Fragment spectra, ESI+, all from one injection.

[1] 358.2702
data = [(60.0811, 3), (69.0700, 5, "C5H9+"), (81.0700, 2), (85.0285, 15, "C4H5O2+"), (86.0965, 100, "C5H12N+"), (109.1013, 6, "C8H13+"), (151.1118, 4), (179.1068, 2), (199.1807, 28, "C11H23N2O+"), (227.1755, 19, "C12H23N2O2+"), (245.1861, 6, "C12H25N2O3+")]
Interpretation: Ion C18H36N3O4+, likely [M+H]+ of C18H35N3O4; structure open. Observed at 2.4 min.
Chance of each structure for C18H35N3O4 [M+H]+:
  Leu-leu-leu, CC(C)CC(N)C(=O)NC(CC(C)C)C(=O)NC(CC(C)C)C(=O)O: 15%
  Ile-Ile-Ile, CCC(C)C(N)C(=O)NC(C(=O)NC(C(=O)O)C(C)CC)C(C)CC: 4%
  not listed: 81%

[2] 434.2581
data = [(55.0546, 8, "C4H7+"), (67.0544, 9, "C5H7+"), (69.0700, 6, "C5H9+"), (70.0289, 6, "C3H4NO+"), (70.0652, 30, "C4H8N+"), (72.0809, 11, "C4H10N+"), (79.0543, 7, "C6H7+"), (81.0700, 9, "C6H9+"), (86.0965, 36, "C5H12N+"), (88.0394, 100, "C3H6NO2+"), (93.0700, 8, "C7H9+"), (95.0856, 6, "C7H11+"), (100.0758, 60, "C5H10NO+"), (110.0714, 8), (116.0707, 6, "C5H10NO2+"), (120.0809, 18, "C8H10N+"), (146.0812, 49, "C6H12NO3+"), (259.1655, 31), (287.1604, 20), (311.2041, 25, "C18H31O2S+"), (329.2146, 40, "C18H33O3S+"), (434.2590, 37, "precursor")]
Interpretation: Ion formula probably C21H40NO6S+. This spectrum alone may not be enough to confirm it. Observed at 2.4 min.

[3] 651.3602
data = [(70.0651, 26, "C4H8N+"), (86.0963, 86, "C5H12N+"), (91.0541, 50, "C7H7+"), (116.0705, 57, "C5H10NO2+"), (120.0807, 76, "C8H10N+"), (132.0807, 35, "C9H10N+"), (194.1175, 23, "C11H16NO2+"), (198.0913, 40, "C13H12NO+"), (210.0912, 25, "C14H12NO+"), (212.1279, 73, "C11H18NO3+"), (228.1017, 46, "C14H14NO2+"), (229.1544, 23, "C11H21N2O3+"), (230.1389, 24, "C11H20NO4+"), (246.1123, 24, "C14H16NO3+"), (264.1229, 100, "C14H18NO4+"), (311.1750, 71, "C19H23N2O2+"), (341.1855, 60, "C20H25N2O3+"), (359.1961, 51, "C20H27N2O4+"), (369.1804, 35, "C21H25N2O4+"), (387.1911, 25, "C21H27N2O5+"), (452.2541, 31), (482.2648, 45)]
Interpretation: Ion formula probably C32H51N4O10+. Observed at 2.4 min.

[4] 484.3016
data = [(55.0546, 4), (67.0544, 5, "C5H7+"), (69.0700, 2), (70.0652, 5, "C4H8N+"), (71.0856, 3), (72.0809, 2), (81.0699, 3), (83.0604, 14, "C4H7N2+"), (86.0965, 3), (93.0448, 7, "C5H5N2+"), (93.0700, 2), (95.0604, 13, "C5H7N2+"), (95.0855, 3), (109.1012, 3), (110.0713, 89, "C5H8N3+"), (111.0553, 2), (112.0870, 4, "C5H10N3+"), (156.0768, 18, "C6H10N3O2+"), (420.2860, 4, "C23H38N3O4+"), (438.2963, 11, "C23H40N3O5+"), (466.2914, 4, "C24H40N3O6+"), (484.3019, 100, "precursor")]
Interpretation: Ion C24H42N3O7+, likely [M+H]+ of C24H41N3O7; structure open. Likely class: Carboxylic acids and derivatives. This scan alone may not settle the call. Observed at 2.4 min.

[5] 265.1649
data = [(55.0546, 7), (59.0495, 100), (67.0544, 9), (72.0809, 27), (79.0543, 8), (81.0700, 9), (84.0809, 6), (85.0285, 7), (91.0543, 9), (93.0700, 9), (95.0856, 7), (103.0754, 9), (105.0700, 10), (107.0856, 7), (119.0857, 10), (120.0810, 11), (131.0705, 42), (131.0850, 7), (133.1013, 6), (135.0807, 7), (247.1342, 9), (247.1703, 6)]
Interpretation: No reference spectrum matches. No confident formula. Low-mass fragments fit 131.0705 C6H11O3+, 120.0810 C8H10N+, 103.0754 C5H11O2+, 84.0809 C5H10N+, 72.0809 C4H10N+, 59.0495 C3H7O+, 55.0546 C4H7+. Observed at 2.4 min.

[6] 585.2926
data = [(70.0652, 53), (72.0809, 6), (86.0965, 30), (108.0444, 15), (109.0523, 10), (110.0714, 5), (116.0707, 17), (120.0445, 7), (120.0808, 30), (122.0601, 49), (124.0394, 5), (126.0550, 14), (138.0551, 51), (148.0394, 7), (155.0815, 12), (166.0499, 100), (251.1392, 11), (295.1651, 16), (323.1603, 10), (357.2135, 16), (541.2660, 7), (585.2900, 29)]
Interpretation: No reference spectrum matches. Candidate ion formulas, none certain: C30H41N4O8+ (100% of fragment height). Low-mass fragments fit 155.0815 C7H11N2O2+, 138.0551 C7H8NO2+, 126.0550 C6H8NO2+, 124.0394 C6H6NO2+, 122.0601 C7H8NO+, 120.0808 C8H10N+, 116.0707 C5H10NO2+, 108.0444 C6H6NO+, 86.0965 C5H12N+, 72.0809 C4H10N+, 70.0652 C4H8N+. Possible markers: 120.0808 (phenylalanine immonium), 86.0965 (leucine or isoleucine immonium), 70.0652 (proline immonium). Observed at 2.4 min.

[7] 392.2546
data = [(69.0701, 7, "C5H9+"), (70.0653, 10, "C4H8N+"), (81.0700, 2), (86.0965, 100, "C5H12N+"), (110.0714, 2), (116.0708, 2), (120.0809, 40, "C8H10N+"), (149.0236, 2), (166.0865, 2), (199.1808, 23, "C11H23N2O+"), (227.1757, 14, "C12H23N2O2+"), (233.1651, 18, "C14H21N2O+"), (261.1601, 9, "C15H21N2O2+"), (279.1707, 7, "C15H23N2O3+")]
Interpretation: [M+H]+ of C21H33N3O4; a weak lead is Leu-Leu-Phe, CC(C)CC(N)C(=O)NC(CC(C)C)C(=O)NC(Cc1ccccc1)C(=O)O or something close to it. Likely class: Polypeptides. Observed at 2.4 min.
Chance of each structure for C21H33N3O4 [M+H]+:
  Leu-Leu-Phe, CC(C)CC(N)C(=O)NC(CC(C)C)C(=O)NC(Cc1ccccc1)C(=O)O: 21%
  Ile-Leu-Phe, CCC(C)C(N)C(=O)NC(CC(C)C)C(=O)NC(Cc1ccccc1)C(=O)O: 5%
  Leu-Ile-Phe, CCC(C)C(NC(=O)C(N)CC(C)C)C(=O)NC(Cc1ccccc1)C(=O)O: 5%
  Ile-Ile-Phe, CCC(C)C(N)C(=O)NC(C(=O)NC(Cc1ccccc1)C(=O)O)C(C)CC: 4%
  not listed: 65%

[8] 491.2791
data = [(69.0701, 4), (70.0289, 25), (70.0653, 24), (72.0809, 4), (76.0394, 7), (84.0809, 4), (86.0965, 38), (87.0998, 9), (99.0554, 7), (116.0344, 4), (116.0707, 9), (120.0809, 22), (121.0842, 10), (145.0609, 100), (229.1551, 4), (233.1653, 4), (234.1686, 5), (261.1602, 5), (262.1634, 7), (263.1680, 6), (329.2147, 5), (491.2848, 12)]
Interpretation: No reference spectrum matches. No confident formula. Low-mass fragments fit 145.0609 C5H9N2O3+, 120.0809 C8H10N+, 116.0707 C5H10NO2+, 99.0554 C4H7N2O+, 86.0965 C5H12N+, 76.0394 C2H6NO2+, 70.0653 C4H8N+, 70.0289 C3H4NO+. Possible markers: 120.0809 (phenylalanine immonium), 86.0965 (leucine or isoleucine immonium), 70.0653 (proline immonium). Observed at 2.4 min.

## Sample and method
Source: Mus musculus
Instrument: Q Exactive
Time: 12 days post infection
Method: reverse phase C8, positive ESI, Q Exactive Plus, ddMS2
Material: colon contents
Treatment: uninfected control
Data set: Mice GIMap Large-Intestine Positive
